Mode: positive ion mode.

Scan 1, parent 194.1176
58.066|18% C3H8N+
59.049|2%
93.070|2%
107.049|3% C7H7O+ (C4H9NO lost)
135.044|53% C8H7O2+ (C3H9N lost)
135.080|3%
136.048|5%
138.066|3%
142.978|2%
170.973|3%
188.924|3%
194.117|100% C11H16NO2+ (precursor)
[M]+ of C11H16NO2; a weak lead is (4-carboxyphenyl)methyl-trimethylazanium, C[N+](C)(C)Cc1ccc(C(=O)O)cc1 or something close to it. tR 3 s.
Ranked candidates for C11H16NO2 [M]+: 39% (4-carboxyphenyl)methyl-trimethylazanium, C[N+](C)(C)Cc1ccc(C(=O)O)cc1; 6% (3-carboxyphenyl)methyl-trimethylazanium, C[N+](C)(C)Cc1cccc(C(=O)O)c1; 55% none of these

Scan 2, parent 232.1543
85.028|6% C4H5O2+
86.060|7% C4H8NO+
87.044|15% C4H7O2+
95.049|6% C6H7O+
97.028|6% C5H5O2+
99.044|16% C5H7O2+
130.086|15% C6H12NO2+
153.055|5%
171.063|30%
182.117|5% C10H16NO2+ (CH6O2 lost)
200.128|32% C10H18NO3+ (CH4O lost)
214.144|61% C11H20NO3+ (H2O lost)
215.147|8%
232.154|100% C11H22NO4+ (precursor)
Tentative composition C11H22NO4+. tR 22 s.

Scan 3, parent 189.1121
61.040|11%
83.049|8% C5H7O+
93.070|17% C7H9+ (C2H8O4 lost)
95.049|100% C6H7O+ (C3H10O3 lost)
96.052|8%
109.065|43% C7H9O+ (C2H8O3 lost)
111.080|17% C7H11O+ (C2H6O3 lost)
113.060|11% C6H9O2+ (C3H8O2 lost)
125.060|7% C7H9O2+ (C2H8O2 lost)
135.080|9%
142.123|39%
144.102|11%
153.091|52%
171.102|8% C9H15O3+ (H2O lost)
Ion C9H17O4+, likely [M+H]+ of C9H16O4; structure open. tR 25 s.

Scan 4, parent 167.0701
79.054|19% C6H7+ (C3H4O3 lost)
89.060|30%
93.070|21% C7H9+ (C2H2O3 lost)
95.049|16% C6H7O+ (C3H4O2 lost)
97.065|16% C6H9O+ (C3H2O2 lost)
107.049|21% C7H7O+ (C2H4O2 lost)
121.065|44% C8H9O+ (CH2O2 lost)
122.060|44%
122.096|31%
125.060|27% C7H9O2+ (C2H2O lost)
144.997|15%
149.060|19% C9H9O2+ (H2O lost)
150.091|25%
167.070|100% C9H11O3+ (precursor)
The ion is C9H11O3+. tR 26 s.

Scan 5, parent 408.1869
85.028|3%
167.070|100% C9H11O3+
168.074|10%
193.086|6% C11H13O3+
211.097|15% C11H15O4+
229.107|8% C11H17O5+
[M+NH4]+ of C17H26O10; a weak lead is COc1cc(CC(O)CO)cc(OC)c1OC1OC(CO)C(O)C(O)C1O or something close to it. tR 38 s.
Ranked candidates for C17H26O10 [M+NH4]+: 53% COc1cc(CC(O)CO)cc(OC)c1OC1OC(CO)C(O)C(O)C1O; 10% Todatriol glucoside, COc1cc(CC(O)COC2OC(CO)C(O)C(O)C2O)cc(O)c1OC; 6% COc1cc(CC(O)COC2OC(CO)C(O)C(O)C2O)cc(OC)c1O; 31% none of these

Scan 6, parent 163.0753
56.965|6%
85.028|8% C4H5O2+ (C6H6 lost)
93.070|6% C7H9+ (C3H2O2 lost)
99.080|8%
105.034|100% C7H5O+ (C3H6O lost)
106.037|8%
107.085|9% C8H11+ (C2O2 lost)
116.966|11%
117.070|7% C9H9+ (CH2O2 lost)
121.065|6% C8H9O+ (C2H2O lost)
127.075|25%
135.080|21%
139.982|26%
163.075|42% C10H11O2+ (precursor)
Ion C10H11O2+, likely [M+H]+ of C10H10O2; structure open. tR 39 s.
Ranked candidates for C10H10O2 [M+H]+: 7% Benzoylacetone, CC(=O)CC(=O)c1ccccc1; 7% Allyl benzoate, C=CCOC(=O)c1ccccc1; 86% none of these

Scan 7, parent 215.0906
71.049|55% C4H7O+
81.070|83% C6H9+
95.049|60% C6H7O+
97.065|47% C6H9O+
99.044|88% C5H7O2+
109.065|100% C7H9O+
123.080|49%
127.112|81% C8H15O+ (C2O4 lost)
137.060|48% C8H9O2+ (C2H6O3 lost)
151.075|65% C9H11O2+ (CH2O2 + H2O lost)
155.107|86%
181.086|44%
197.117|51%
199.096|47%
The ion is C10H15O5+. This scan alone may not settle the call. tR 39 s.

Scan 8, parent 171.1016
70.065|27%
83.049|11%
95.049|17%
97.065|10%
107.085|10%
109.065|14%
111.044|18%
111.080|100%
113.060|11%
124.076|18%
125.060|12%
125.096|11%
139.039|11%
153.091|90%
Mass differences fit C2H6O to 125.060, C2H4O2 to 111.080, CH2O2 + H2O to 107.085. By mass alone: 107.085 C8H11+. tR 40 s.

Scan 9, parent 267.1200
81.070|3% C6H9+
84.044|4%
87.044|4% C4H7O2+
95.049|4% C6H7O+
97.065|5% C6H9O+
99.044|5% C5H7O2+
109.065|3% C7H9O+
123.081|3%
125.059|5% C7H9O2+
180.102|3%
209.079|7%
209.117|4% C12H17O3+ (C2H2O2 lost)
213.111|3% C11H17O4+ (C3H2O lost)
267.121|100% C14H19O5+ (precursor)
Tentative composition C14H19O5+. This scan alone may not settle the call. tR 40 s.
Ranked candidates for C14H18O5 [M+H]+: 10% C=C(C)C(=O)OC1C(OC)C2OC1C1C(=C)OCC21; 6% CC1OC2COC(c3ccccc3)OC2C(O)C1O; 84% none of these

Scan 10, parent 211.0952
95.049|7% C6H7O+
99.044|6% C5H7O2+
105.034|54% C7H5O+
121.065|4% C8H9O+ (C3H6O3 lost)
123.081|5%
149.060|100% C9H9O2+ (C2H6O2 lost)
150.063|9%
151.075|8% C9H11O2+ (C2H4O2 lost)
167.070|61% C9H11O3+ (C2H4O lost)
168.074|8%
181.086|8% C10H13O3+ (CH2O lost)
187.028|8%
193.085|7% C11H13O3+ (H2O lost)
211.094|45% C11H15O4+ (precursor)
Ion C11H15O4+, likely [M+H]+ of C11H14O4; structure open. tR 41 s.
Ranked candidates for C11H14O4 [M+H]+: 48% 2-(2-Hydroxyethoxy)ethyl benzoate, O=C(OCCOCCO)c1ccccc1; 52% none of these

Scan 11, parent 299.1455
84.044|2%
87.044|2% C4H7O2+
95.049|1% C6H7O+
98.060|1%
99.044|2% C5H7O2+
109.065|1% C7H9O+
167.071|2%
181.049|2%
187.028|4%
205.038|2%
241.105|4%
281.101|1%
281.136|2% C13H22NaO5+ (H2O lost)
299.146|100% C13H24NaO6+ (precursor)
Ion C13H24NaO6+, likely [M+Na]+ of C13H24O6; structure open. tR 42 s.
Ranked candidates for C13H24O6 [M+Na]+: 6% CC1(C)OCC(C(O)C(O)C2(C)COC(C)(C)O2)O1; 5% 1,3-bis(2,2-dimethyl-1,3-dioxolan-4-yl)propane-1,2-diol, CC1(C)OCC(CC(O)C(O)C2COC(C)(C)O2)O1; 89% none of these

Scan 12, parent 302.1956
62.060|6% C2H8NO+
81.070|7% C6H9+
89.023|4% C3H5O3+
102.091|100% C5H12NO+
103.095|5%
104.107|5% C5H14NO+
123.044|4%
123.117|28% C9H15+
128.107|4%
137.060|12% C8H9O2+
151.039|7% C8H7O3+
187.028|7%
189.043|5%
302.195|60% C15H28NO5+ (precursor)
Tentatively CC1(C)CC(OC(=O)CCC(=O)O)CC(C)(C)N1CCO (C15H27NO5, [M+H]+). tR 42 s.
Ranked candidates for C15H27NO5 [M+H]+: 60% CC1(C)CC(OC(=O)CCC(=O)O)CC(C)(C)N1CCO; 5% CC1(C)CC(O)CC(C)(C)N1CCOC(=O)CCC(=O)O; 4% CCON1C(C)(C)CC(OC(=O)CCC(=O)O)CC1(C)C; 3% CC(O)N1C(C)(C)CC(OC(=O)CCC(=O)O)CC1(C)C; 28% none of these

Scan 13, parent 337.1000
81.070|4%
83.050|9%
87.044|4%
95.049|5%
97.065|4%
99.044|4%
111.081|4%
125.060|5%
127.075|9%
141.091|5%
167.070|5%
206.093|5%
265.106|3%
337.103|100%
By mass alone: 87.044 C4H7O2+, 81.070 C6H9+. Ranked ion formulas (unconfirmed): C20H18O3P+ 0.14. tR 42 s.

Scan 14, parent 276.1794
85.028|30% C4H5O2+
95.049|46% C6H7O+
97.065|32% C6H9O+
99.044|66% C5H7O2+
109.065|48% C7H9O+
125.060|33% C7H9O2+
135.080|30%
181.086|52% C10H13O3+ (C3H13NO2 lost)
195.101|34% C11H15O3+ (C2H11NO2 lost)
205.086|59%
223.097|64%
223.132|29% C13H19O3+ (2 H2O + NH3 lost)
241.107|100%
259.116|76%
The ion is C13H26NO5+. Another ion of the same compound would help confirm this. tR 44 s.

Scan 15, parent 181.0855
71.049|15% C4H7O+
93.070|20% C7H9+ (C3H4O3 lost)
95.049|35% C6H7O+ (C4H6O2 lost)
99.044|74% C5H7O2+ (C5H6O lost)
107.086|13% C8H11+ (C2H2O3 lost)
108.044|13%
121.065|21% C8H9O+ (C2H4O2 lost)
123.044|35% C7H7O2+ (C3H6O lost)
135.080|64%
136.076|100%
139.075|20% C8H11O2+ (C2H2O lost)
163.075|64% C10H11O2+ (H2O lost)
164.070|62%
181.085|46% C10H13O3+ (precursor)
The ion is C10H13O3+. This scan alone may not settle the call. tR 45 s.

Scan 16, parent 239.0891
59.050|10% C3H7O+
89.060|4% C4H9O2+
95.049|4% C6H7O+
99.044|4% C5H7O2+
105.033|19% C7H5O+
109.065|3% C7H9O+
123.080|3%
144.081|3%
162.092|3%
163.075|18% C10H11O2+ (H5NaO3 lost)
177.089|3% C9H14NaO2+ (CH2O3 lost)
221.079|6% C10H14NaO4+ (H2O lost)
221.117|3%
239.089|100% C10H16NaO5+ (precursor)
Tentative composition C10H16NaO5+. This scan alone may not settle the call. tR 45 s.

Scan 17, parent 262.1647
95.049|64% C6H7O+
99.044|78% C5H7O2+
109.065|47% C7H9O+
113.060|76% C6H9O2+
127.075|69% C7H11O2+
139.075|52% C8H11O2+
163.075|52% C10H11O2+ (C2H13NO3 lost)
167.070|52% C9H11O3+ (C3H13NO2 lost)
177.102|47%
181.086|100% C10H13O3+ (C2H11NO2 lost)
199.096|64% C10H15O4+ (C2H9NO lost)
209.081|89%
217.086|50%
227.092|84%
Tentative composition C12H24NO5+. This scan alone may not settle the call. tR 45 s.

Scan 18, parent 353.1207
59.050|2% C3H7O+
83.049|2% C5H7O+
85.028|6% C4H5O2+
87.044|2% C4H7O2+
95.049|3% C6H7O+
97.028|2% C5H5O2+
97.064|2% C6H9O+
99.044|2% C5H7O2+
109.065|2% C7H9O+
127.038|2% C6H7O3+
140.068|7%
151.039|3% C8H7O3+
185.043|2% C6H10NaO5+
353.120|100% C15H22NaO8+ (precursor)
Ion C15H22NaO8+, likely [M+Na]+ of C15H22O8; structure open. This scan alone may not settle the call. tR 47 s.

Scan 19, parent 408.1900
167.070|100% C9H11O3+
168.073|10%
181.086|3%
193.086|6% C11H13O3+
211.096|15% C11H15O4+
222.074|6% C11H12NO4+
225.074|5%
225.109|5%
229.107|10% C11H17O5+
[M+NH4]+ of C17H26O10; a weak lead is COc1cc(CC(O)CO)cc(OC)c1OC1OC(CO)C(O)C(O)C1O or something close to it. tR 48 s.
Ranked candidates for C17H26O10 [M+NH4]+: 52% COc1cc(CC(O)CO)cc(OC)c1OC1OC(CO)C(O)C(O)C1O; 10% Todatriol glucoside, COc1cc(CC(O)COC2OC(CO)C(O)C(O)C2O)cc(O)c1OC; 6% COc1cc(CC(O)COC2OC(CO)C(O)C(O)C2O)cc(OC)c1O; 32% none of these

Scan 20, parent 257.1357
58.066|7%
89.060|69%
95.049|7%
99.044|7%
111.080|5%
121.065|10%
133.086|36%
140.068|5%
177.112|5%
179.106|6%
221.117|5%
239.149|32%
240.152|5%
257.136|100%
By mass alone: 89.060 C4H9O2+, 58.066 C3H8N+. Often a marker: 89.060 (polyethylene glycol unit); isomers are possible. tR 49 s.

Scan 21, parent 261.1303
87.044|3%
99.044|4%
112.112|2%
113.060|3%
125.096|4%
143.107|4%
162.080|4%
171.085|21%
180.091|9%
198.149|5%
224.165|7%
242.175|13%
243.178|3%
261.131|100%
Tentative composition C10H22NaO6+. Another ion of the same compound would help confirm this. tR 49 s.

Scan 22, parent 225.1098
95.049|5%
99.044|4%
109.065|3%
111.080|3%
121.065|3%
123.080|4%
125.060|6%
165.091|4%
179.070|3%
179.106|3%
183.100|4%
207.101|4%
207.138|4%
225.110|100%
Mass differences fit C2H2O to 183.100. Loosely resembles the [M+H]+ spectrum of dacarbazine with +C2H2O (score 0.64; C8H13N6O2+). tR 50 s.

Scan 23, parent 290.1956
83.049|23% C5H7O+
95.049|40% C6H7O+
99.044|34% C5H7O2+
109.065|47% C7H9O+
123.044|78% C7H7O2+
123.080|24%
126.055|100%
139.039|79% C7H7O3+
147.044|24% C9H7O2+
151.075|38% C9H11O2+
165.055|42%
237.112|28%
255.122|24%
290.196|23% C14H28NO5+ (precursor)
Tentative composition C14H28NO5+. This scan alone may not settle the call. tR 55 s.

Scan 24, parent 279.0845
87.044|12% C4H7O2+
97.065|10% C6H9O+
109.065|11% C7H9O+
111.080|11% C7H11O+
125.060|13% C7H9O2+
149.023|11% C8H5O3+
153.054|12% C8H9O3+
165.091|10% C10H13O2+
171.086|13%
219.056|15%
225.112|14%
243.122|11%
245.102|16%
279.086|100% C14H15O6+ (precursor)
Tentative composition C14H15O6+. This scan alone may not settle the call. tR 57 s.

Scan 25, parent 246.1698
60.081|5% C3H10N+
69.070|10% C5H9+
97.065|6% C6H9O+
99.044|22% C5H7O2+
109.065|3%
115.075|15% C6H11O2+
125.060|3%
127.075|8% C7H11O2+
151.075|4% C9H11O2+ (C3H13NO2 lost)
187.096|100% C9H15O4+ (C3H9N lost)
188.100|11%
199.064|5%
217.075|7%
246.170|44% C12H24NO4+ (precursor)
Ion C12H24NO4+, likely [M]+ of C12H24NO4; structure open. tR 58 s.
Ranked candidates for C12H24NO4 [M]+: 12% 2-(6-carboxyhexanoyloxy)ethyl-trimethylazanium, C[N+](C)(C)CCOC(=O)CCCCCC(=O)O (in silico); 88% none of these

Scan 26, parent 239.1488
59.050|9% C3H7O+
89.060|100% C4H9O2+
90.063|4%
99.044|5% C5H7O2+
105.033|17% C7H5O+
111.080|4% C7H11O+
133.086|36%
163.075|17%
175.075|5%
179.070|10%
193.085|6%
194.081|7%
221.081|8%
239.149|6% C10H23O6+ (precursor)
[M+H]+ of C10H22O6; a weak lead is pentaethylene glycol, OCCOCCOCCOCCOCCO or something close to it. Class: Organooxygen compounds. tR 60 s.
Ranked candidates for C10H22O6 [M+H]+: 43% pentaethylene glycol, OCCOCCOCCOCCOCCO; 57% none of these

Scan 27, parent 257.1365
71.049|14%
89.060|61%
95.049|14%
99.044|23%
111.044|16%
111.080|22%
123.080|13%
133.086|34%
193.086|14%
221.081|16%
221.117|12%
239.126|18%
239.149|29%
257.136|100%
Mass differences fit H2O to 239.126, 2 H2O to 221.117, C6H10O4 to 111.080. By mass alone: 89.060 C4H9O2+. Often a marker: 89.060 (polyethylene glycol unit); isomers are possible. tR 60 s.

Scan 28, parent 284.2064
89.060|68% C4H9O2+
95.049|22% C6H7O+
99.044|33% C5H7O2+
109.065|20% C7H9O+
114.091|20%
133.086|63%
153.055|18%
169.049|38%
170.058|36%
223.094|100%
225.111|29%
239.149|93% C10H23O6+ (C2H7N lost)
267.121|24%
267.156|75%
Ion C12H30NO6+, likely [M+NH4]+ of C12H26O6; structure open. Class: Organooxygen compounds. This scan alone may not settle the call. tR 60 s.
Ranked candidates for C12H26O6 [M+NH4]+: 49% 3,6,9,12,15-Pentaoxaheptadecan-1-ol, CCOCCOCCOCCOCCOCCO; 51% none of these

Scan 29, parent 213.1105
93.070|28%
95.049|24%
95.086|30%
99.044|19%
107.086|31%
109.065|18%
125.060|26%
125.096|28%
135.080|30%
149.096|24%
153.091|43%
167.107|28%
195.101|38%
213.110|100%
Mass differences fit H2O to 195.101. By mass alone: 107.086 C8H11+, 95.086 C7H11+, 93.070 C7H9+. tR 64 s.

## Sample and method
Organism: Homo sapiens
Instrument: Q Exactive
Sample: time: day 3; extract: ethanol-water (9:1); method: C18 reverse phase, positive ESI, Q Exactive; material: oral cavity swab
